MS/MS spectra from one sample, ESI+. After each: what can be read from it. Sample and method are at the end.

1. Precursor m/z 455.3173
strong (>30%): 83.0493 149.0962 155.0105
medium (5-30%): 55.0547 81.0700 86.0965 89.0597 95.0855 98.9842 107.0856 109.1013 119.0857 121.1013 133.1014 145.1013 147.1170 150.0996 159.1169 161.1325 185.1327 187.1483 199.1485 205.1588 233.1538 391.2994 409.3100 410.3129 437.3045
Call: Neutral losses: CH2O2 to 409.3100. Fragments with one fitting formula: 161.1325 C12H17+, 159.1169 C12H15+, 147.1170 C11H15+, 145.1013 C11H13+, 133.1014 C10H13+, 121.1013 C9H13+, 119.0857 C9H11+, 109.1013 C8H13+, 107.0856 C8H11+, 95.0855 C7H11+, 89.0597 C4H9O2+, 86.0965 C5H12N+, 81.0700 C6H9+, 55.0547 C4H7+. Commonly read as 86.0965 (leucine or isoleucine immonium), though other structures fit. RT 320 s.

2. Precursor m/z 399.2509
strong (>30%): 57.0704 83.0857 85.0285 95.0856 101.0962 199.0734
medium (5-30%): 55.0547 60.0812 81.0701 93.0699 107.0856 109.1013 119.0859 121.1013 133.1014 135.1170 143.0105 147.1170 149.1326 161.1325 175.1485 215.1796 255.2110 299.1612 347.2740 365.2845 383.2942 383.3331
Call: [M+H]+ of C18H39O7P, probably Tri(butoxyethyl)phosphate, CCCCOCCOP(=O)(OCCOCCCC)OCCOCCCC. Estimated probability 0.85. RT 320 s.
Possible structures for C18H39O7P [M+H]+ (probability): Tri(butoxyethyl)phosphate, CCCCOCCOP(=O)(OCCOCCCC)OCCOCCCC, p=0.85; not listed, p=0.15
Annotated peaks: 299.1612: C12H28O6P+; 215.1796: C16H23+; 199.0734: C6H16O5P+; 175.1485: C13H19+; 161.1325: C12H17+; 149.1326: C11H17+; 147.1170: C11H15+; 143.0105: C2H8O5P+; 135.1170: C10H15+; 133.1014: C10H13+; 121.1013: C9H13+; 119.0859: C9H11+; 109.1013: C8H13+; 107.0856: C8H11+; 101.0962: C6H13O+; 95.0856: C7H11+; 93.0699: C7H9+; 85.0285: C4H5O2+; 83.0857: C6H11+; 81.0701: C6H9+; 57.0704: C4H9+; 55.0547: C4H7+

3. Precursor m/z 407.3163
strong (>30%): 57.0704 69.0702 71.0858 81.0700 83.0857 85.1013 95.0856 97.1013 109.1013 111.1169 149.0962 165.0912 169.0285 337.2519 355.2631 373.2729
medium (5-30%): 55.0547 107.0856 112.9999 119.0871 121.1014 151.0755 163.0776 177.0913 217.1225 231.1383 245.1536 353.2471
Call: Tentative composition C25H43O4+. This scan alone may not settle the call. Estimated probability 0.76. RT 321 s.
Annotated peaks: 373.2729: C24H37O3+; 355.2631: C24H35O2+; 337.2519: C24H33O+; 217.1225: C14H17O2+; 177.0913: C11H13O2+; 165.0912: C10H13O2+; 151.0755: C9H11O2+; 149.0962: C10H13O+; 121.1014: C9H13+; 111.1169: C8H15+; 109.1013: C8H13+; 107.0856: C8H11+; 97.1013: C7H13+; 95.0856: C7H11+; 85.1013: C6H13+; 83.0857: C6H11+; 81.0700: C6H9+; 71.0858: C5H11+; 69.0702: C5H9+; 57.0704: C4H9+; 55.0547: C4H7+

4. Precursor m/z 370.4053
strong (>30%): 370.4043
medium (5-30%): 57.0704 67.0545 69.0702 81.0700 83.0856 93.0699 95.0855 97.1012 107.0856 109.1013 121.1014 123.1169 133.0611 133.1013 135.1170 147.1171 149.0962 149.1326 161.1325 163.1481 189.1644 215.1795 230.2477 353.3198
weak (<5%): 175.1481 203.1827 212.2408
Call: Fragments with one fitting formula: 163.1481 C12H19+, 161.1325 C12H17+, 149.1326 C11H17+, 147.1171 C11H15+, 135.1170 C10H15+, 133.1013 C10H13+, 123.1169 C9H15+, 121.1014 C9H13+, 109.1013 C8H13+, 107.0856 C8H11+, 97.1012 C7H13+, 95.0855 C7H11+, 93.0699 C7H9+, 83.0856 C6H11+, 81.0700 C6H9+, 69.0702 C5H9+, 67.0545 C5H7+, 57.0704 C4H9+. Formula candidates: C24H52NO+ (91% of fragment height). RT 322 s.

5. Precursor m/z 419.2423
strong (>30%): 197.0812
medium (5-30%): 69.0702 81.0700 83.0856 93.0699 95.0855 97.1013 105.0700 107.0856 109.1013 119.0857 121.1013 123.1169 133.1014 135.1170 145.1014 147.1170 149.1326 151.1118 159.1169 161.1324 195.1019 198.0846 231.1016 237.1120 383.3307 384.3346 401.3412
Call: C24H35O6+; most likely C24H34O6 as [M+H]+. No structure assigned. Class: Prenol lipids. Estimated probability 0.73. RT 322 s.
Annotated peaks: 237.1120: C13H17O4+; 231.1016: C14H15O3+; 197.0812: C10H13O4+; 195.1019: C11H15O3+; 161.1324: C12H17+; 159.1169: C12H15+; 151.1118: C10H15O+; 149.1326: C11H17+; 147.1170: C11H15+; 145.1014: C11H13+; 135.1170: C10H15+; 133.1014: C10H13+; 123.1169: C9H15+; 121.1013: C9H13+; 119.0857: C9H11+; 109.1013: C8H13+; 107.0856: C8H11+; 105.0700: C8H9+; 97.1013: C7H13+; 95.0855: C7H11+; 93.0699: C7H9+; 83.0856: C6H11+; 81.0700: C6H9+; 69.0702: C5H9+

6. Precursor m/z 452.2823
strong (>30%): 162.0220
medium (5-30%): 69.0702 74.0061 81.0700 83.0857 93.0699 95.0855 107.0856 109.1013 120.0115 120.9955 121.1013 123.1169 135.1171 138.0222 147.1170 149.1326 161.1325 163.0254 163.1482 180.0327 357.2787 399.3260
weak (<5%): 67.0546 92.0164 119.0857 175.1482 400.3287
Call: Tentatively CC(=O)NC(CS(=O)CC=C(C)CCC=C(C)CCC=C(C)CCC=C(C)C)C(=O)O (C25H41NO4S, [M+H]+). Estimated probability 0.51. RT 323 s.
Possible structures for C25H41NO4S [M+H]+ (probability): CC(=O)NC(CS(=O)CC=C(C)CCC=C(C)CCC=C(C)CCC=C(C)C)C(=O)O, p=0.51; not listed, p=0.49
Annotated peaks: 357.2787: C24H37O2+; 180.0327: C5H10NO4S+; 175.1482: C13H19+; 163.1482: C12H19+; 162.0220: C5H8NO3S+; 161.1325: C12H17+; 149.1326: C11H17+; 147.1170: C11H15+; 138.0222: C3H8NO3S+; 135.1171: C10H15+; 123.1169: C9H15+; 121.1013: C9H13+; 120.9955: C3H5O3S+; 120.0115: C3H6NO2S+; 119.0857: C9H11+; 109.1013: C8H13+; 107.0856: C8H11+; 95.0855: C7H11+; 93.0699: C7H9+; 92.0164: C2H6NOS+; 83.0857: C6H11+; 81.0700: C6H9+; 74.0061: C2H4NS+; 69.0702: C5H9+; 67.0546: C5H7+

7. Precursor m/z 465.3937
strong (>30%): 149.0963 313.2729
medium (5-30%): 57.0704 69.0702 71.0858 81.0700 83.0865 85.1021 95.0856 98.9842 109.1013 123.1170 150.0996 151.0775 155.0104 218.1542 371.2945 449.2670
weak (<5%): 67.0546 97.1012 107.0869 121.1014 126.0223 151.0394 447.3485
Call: Fragments with one fitting formula: 123.1170 C9H15+, 109.1013 C8H13+, 95.0856 C7H11+, 85.1021 C6H13+, 83.0865 C6H11+, 81.0700 C6H9+, 71.0858 C5H11+, 69.0702 C5H9+, 57.0704 C4H9+. Formula candidates: C29H53O4+ (65% of fragment height). RT 324 s.

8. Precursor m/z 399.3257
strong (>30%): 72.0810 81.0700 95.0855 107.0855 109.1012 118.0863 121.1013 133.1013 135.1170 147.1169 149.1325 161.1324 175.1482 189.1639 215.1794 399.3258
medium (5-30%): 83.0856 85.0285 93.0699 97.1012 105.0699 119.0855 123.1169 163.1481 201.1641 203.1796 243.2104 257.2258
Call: C27H43O2+; most likely C27H46O4 as [M+H-2H2O]+. No structure assigned. Class: Steroids and steroid derivatives. Estimated probability 0.74. RT 324 s.
Possible structures (probability): 3beta,7beta-Dihydroxy-5beta-cholestan-26-oic acid, CC(CCCC(C)C1CCC2C3C(O)CC4CC(O)CCC4(C)C3CCC12C)C(=O)O as [M+H-2H2O]+, p=0.21; 3-hydroxy-5-cholestenoic acid, CC(CCCC(C)C1CCC2C3CC=C4CC(O)CCC4(C)C3CCC12C)C(=O)O as [M+H-H2O]+, p=0.20; not listed, p=0.59
Annotated peaks: 399.3258: C27H43O2+ precursor; 257.2258: C19H29+; 243.2104: C18H27+; 215.1794: C16H23+; 203.1796: C15H23+; 201.1641: C15H21+; 189.1639: C14H21+; 175.1482: C13H19+; 163.1481: C12H19+; 161.1324: C12H17+; 149.1325: C11H17+; 147.1169: C11H15+; 135.1170: C10H15+; 133.1013: C10H13+; 123.1169: C9H15+; 121.1013: C9H13+; 119.0855: C9H11+; 109.1012: C8H13+; 107.0855: C8H11+; 105.0699: C8H9+; 97.1012: C7H13+; 95.0855: C7H11+; 93.0699: C7H9+; 85.0285: C4H5O2+; 83.0856: C6H11+; 81.0700: C6H9+

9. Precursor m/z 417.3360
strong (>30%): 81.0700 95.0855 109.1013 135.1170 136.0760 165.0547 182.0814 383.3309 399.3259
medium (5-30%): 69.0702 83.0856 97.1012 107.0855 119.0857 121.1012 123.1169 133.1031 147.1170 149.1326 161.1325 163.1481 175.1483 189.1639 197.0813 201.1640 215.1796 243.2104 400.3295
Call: The ion is C27H45O3+. Class: Steroids and steroid derivatives. Estimated probability 0.97. RT 324 s.
Possible structures (probability): Calcitriol, C=C1C(=CC=C2CCCC3(C)C2CCC3C(C)CCCC(C)(C)O)CC(O)CC1O as [M+H]+, p=0.07; 3-hydroxy-5-cholestenoic acid, CC(CCCC(C)C1CCC2C3CC=C4CC(O)CCC4(C)C3CCC12C)C(=O)O as [M+H]+, p=0.06; CC(CCC(O)C(C)C(=O)O)C1CCC2C3CCC4CC(O)CCC4(C)C3CCC12C as [M+H-H2O]+, p=0.03; not listed, p=0.84
Annotated peaks: 399.3259: C27H43O2+; 243.2104: C18H27+; 215.1796: C16H23+; 201.1640: C15H21+; 189.1639: C14H21+; 175.1483: C13H19+; 165.0547: C9H9O3+; 163.1481: C12H19+; 161.1325: C12H17+; 149.1326: C11H17+; 147.1170: C11H15+; 135.1170: C10H15+; 123.1169: C9H15+; 121.1012: C9H13+; 119.0857: C9H11+; 109.1013: C8H13+; 107.0855: C8H11+; 97.1012: C7H13+; 95.0855: C7H11+; 83.0856: C6H11+; 81.0700: C6H9+; 69.0702: C5H9+

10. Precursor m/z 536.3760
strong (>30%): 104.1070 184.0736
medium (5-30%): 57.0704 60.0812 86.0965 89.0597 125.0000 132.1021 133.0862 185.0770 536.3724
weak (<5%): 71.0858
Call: Fragments with one fitting formula: 104.1070 C5H14NO+, 89.0597 C4H9O2+, 86.0965 C5H12N+, 60.0812 C3H10N+, 57.0704 C4H9+. Commonly read as 104.1070 (choline), though other structures fit. Formula candidates: C34H50NO4+ (89% of fragment height). RT 324 s.

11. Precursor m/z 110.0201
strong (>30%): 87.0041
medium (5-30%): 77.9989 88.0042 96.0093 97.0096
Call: Probably not a sample metabolite as such: magnesium adduct ion, MgC2H4N3O+. This scan alone may not settle the call. Estimated probability 0.89. RT 325 s.

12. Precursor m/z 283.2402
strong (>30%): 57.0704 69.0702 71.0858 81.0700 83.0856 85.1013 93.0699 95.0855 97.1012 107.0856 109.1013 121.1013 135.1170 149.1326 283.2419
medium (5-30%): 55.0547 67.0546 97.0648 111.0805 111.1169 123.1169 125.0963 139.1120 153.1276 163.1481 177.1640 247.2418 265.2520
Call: Fragments with one fitting formula: 163.1481 C12H19+, 149.1326 C11H17+, 135.1170 C10H15+, 123.1169 C9H15+, 121.1013 C9H13+, 111.1169 C8H15+, 109.1013 C8H13+, 107.0856 C8H11+, 97.1012 C7H13+, 95.0855 C7H11+, 93.0699 C7H9+, 85.1013 C6H13+, 83.0856 C6H11+, 81.0700 C6H9+, 71.0858 C5H11+, 69.0702 C5H9+, 67.0546 C5H7+, 57.0704 C4H9+, 55.0547 C4H7+. Formula candidates: C21H31+ (96% of fragment height). RT 325 s.

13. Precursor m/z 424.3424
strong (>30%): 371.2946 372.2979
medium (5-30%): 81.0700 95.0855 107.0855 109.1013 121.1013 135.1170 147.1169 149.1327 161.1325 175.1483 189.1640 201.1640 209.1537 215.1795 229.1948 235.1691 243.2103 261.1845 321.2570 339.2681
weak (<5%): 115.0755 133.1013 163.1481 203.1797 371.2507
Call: Likely Methyl Deoxycholate, COC(=O)CCC(C)C1CCC2C3CCC4CC(O)CCC4(C)C3CC(O)C12C or a close isomer (C25H42O4, [M+NH4]+). Class: Steroids and steroid derivatives. Estimated probability 0.88. RT 326 s.
Possible structures for C25H42O4 [M+NH4]+ (probability): Methyl Deoxycholate, COC(=O)CCC(C)C1CCC2C3CCC4CC(O)CCC4(C)C3CC(O)C12C, p=0.39; COC(=O)CCC(C)C1CCC2C3C(O)CC4CC(O)CCC4(C)C3CCC12C, p=0.08; COC(=O)CCC(C)C1CCC2C3CC(O)C4CC(O)CCC4(C)C3CCC12C, p=0.04; COC(=O)CCC(C)C1CCC2C3CCC4CC(O)CCC4(C)C3C(O)CC12C, p=0.03; not listed, p=0.46
Annotated peaks: 371.2946: C25H39O2+; 339.2681: C24H35O+; 321.2570: C24H33+; 235.1691: C15H23O2+; 229.1948: C17H25+; 215.1795: C16H23+; 209.1537: C13H21O2+; 203.1797: C15H23+; 201.1640: C15H21+; 189.1640: C14H21+; 175.1483: C13H19+; 163.1481: C12H19+; 161.1325: C12H17+; 149.1327: C11H17+; 147.1169: C11H15+; 135.1170: C10H15+; 133.1013: C10H13+; 121.1013: C9H13+; 115.0755: C6H11O2+; 109.1013: C8H13+; 107.0855: C8H11+; 95.0855: C7H11+; 81.0700: C6H9+

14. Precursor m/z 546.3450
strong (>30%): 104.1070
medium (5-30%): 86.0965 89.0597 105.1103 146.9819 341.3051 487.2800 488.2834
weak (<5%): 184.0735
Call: Fragments with one fitting formula: 104.1070 C5H14NO+, 89.0597 C4H9O2+, 86.0965 C5H12N+. Commonly read as 104.1070 (choline), though other structures fit. RT 326 s.

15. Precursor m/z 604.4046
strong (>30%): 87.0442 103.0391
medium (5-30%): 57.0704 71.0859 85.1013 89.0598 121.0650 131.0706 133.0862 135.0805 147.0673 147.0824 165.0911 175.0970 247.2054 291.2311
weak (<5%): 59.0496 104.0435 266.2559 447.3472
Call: Tentatively CCCCCCCCCc1ccc(OCCOCCOCCOCCOCCOCCOCCOCC(=O)O)cc1 or a related isomer (C31H54O10, [M+NH4]+). Class: Phenol ethers. Estimated probability 0.52. RT 327 s.
Possible structures for C31H54O10 [M+NH4]+ (probability): CCCCCCCCCc1ccc(OCCOCCOCCOCCOCCOCCOCCOCC(=O)O)cc1, p=0.39; CCC(C)CCC(CC)c1ccc(OCCOCCOCCOCCOCCOCCOCCOCC(=O)O)cc1, p=0.05; CCCCCCC(C)(C)c1ccc(OCCOCCOCCOCCOCCOCCOCCOCC(=O)O)cc1 (in silico), p=0.03; not listed, p=0.53
Annotated peaks: 447.3472: C28H47O4+; 291.2311: C19H31O2+; 247.2054: C17H27O+; 175.0970: C8H15O4+; 165.0911: C10H13O2+; 135.0805: C9H11O+; 133.0862: C6H13O3+; 131.0706: C6H11O3+; 121.0650: C8H9O+; 103.0391: C4H7O3+; 89.0598: C4H9O2+; 87.0442: C4H7O2+; 85.1013: C6H13+; 71.0859: C5H11+; 59.0496: C3H7O+; 57.0704: C4H9+

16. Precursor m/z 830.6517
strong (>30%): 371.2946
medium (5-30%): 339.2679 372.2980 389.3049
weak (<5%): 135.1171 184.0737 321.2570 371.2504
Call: Tentative composition C50H88NO8+. Estimated probability 0.65. RT 327 s.
Annotated peaks: 389.3049: C25H41O3+; 371.2946: C25H39O2+; 339.2679: C24H35O+; 321.2570: C24H33+; 135.1171: C10H15+

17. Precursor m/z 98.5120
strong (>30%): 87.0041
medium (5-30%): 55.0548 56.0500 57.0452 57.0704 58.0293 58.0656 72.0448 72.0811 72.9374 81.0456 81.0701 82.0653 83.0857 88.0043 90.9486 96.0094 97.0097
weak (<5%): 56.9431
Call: Unassigned. RT 327 s.

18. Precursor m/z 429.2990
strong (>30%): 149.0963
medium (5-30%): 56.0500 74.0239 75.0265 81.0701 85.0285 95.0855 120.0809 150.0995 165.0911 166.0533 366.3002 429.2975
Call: Likely Methyl Deoxycholate, COC(=O)CCC(C)C1CCC2C3CCC4CC(O)CCC4(C)C3CC(O)C12C or a close isomer (C25H42O4, [M+Na]+). Class: Steroids and steroid derivatives. Another ion of the same compound would help confirm this. Estimated probability 0.80. RT 327 s.
Annotated peaks: 429.2975: C25H42NaO4+ precursor; 165.0911: C10H13O2+; 149.0963: C10H13O+; 95.0855: C7H11+; 85.0285: C4H5O2+; 81.0701: C6H9+

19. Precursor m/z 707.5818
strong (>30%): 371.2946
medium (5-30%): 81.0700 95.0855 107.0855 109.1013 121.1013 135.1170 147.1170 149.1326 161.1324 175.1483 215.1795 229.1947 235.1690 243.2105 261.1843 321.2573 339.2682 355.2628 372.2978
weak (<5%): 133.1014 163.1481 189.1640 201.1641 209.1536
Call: Formula candidates: C43H79O7+ (92% of fragment height). If right, neutral C43H78O7, [M+H]+. Under C43H79O7+: main product ions: 371.2946 C25H39O2+, 355.2628 C24H35O2+, 339.2682 C24H35O+, 321.2573 C24H33+, 261.1843 C17H25O2+, 243.2105 C18H27+, 235.1690 C15H23O2+, 229.1947 C17H25+, 215.1795 C16H23+, 209.1536 C13H21O2+, 201.1641 C15H21+, 189.1640 C14H21+, 175.1483 C13H19+, 163.1481 C12H19+, 161.1324 C12H17+, 149.1326 C11H17+, 147.1170 C11H15+, 135.1170 C10H15+, 133.1014 C10H13+, 121.1013 C9H13+, 109.1013 C8H13+, 107.0855 C8H11+, 95.0855 C7H11+, 81.0700 C6H9+. RT 328 s.

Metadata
Species: Mus musculus
Acquired on: Q-Exactive
Preparation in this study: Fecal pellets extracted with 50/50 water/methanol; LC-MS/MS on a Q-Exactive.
Sample: dose: 8 weeks; treatment: room air control; extract: 50/50 water/methanol; medium: high-fat diet; cage: 3; material: feces; latitude and longitude as deposited: 32.84 N, 117.26 W; genotype: LDLR knockout; time: collection 4; setting: On counter
Title: Mouse Fecal Metabolites
MassIVE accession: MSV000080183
